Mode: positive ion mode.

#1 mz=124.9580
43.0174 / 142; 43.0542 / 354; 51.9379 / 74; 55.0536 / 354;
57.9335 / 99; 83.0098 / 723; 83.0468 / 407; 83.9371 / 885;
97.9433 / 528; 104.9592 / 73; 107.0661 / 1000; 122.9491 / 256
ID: No confident formula. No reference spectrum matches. tR 8.5 min.

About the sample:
Sample origin: Homo sapiens
Mass spectrometer: 6545 Q-TOF LC/MS
Sample metadata: dose: 5 uL injection; method: reversed-phase LC
Title: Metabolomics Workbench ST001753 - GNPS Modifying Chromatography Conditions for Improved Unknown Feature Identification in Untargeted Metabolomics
Keywords: GNPS
MassIVE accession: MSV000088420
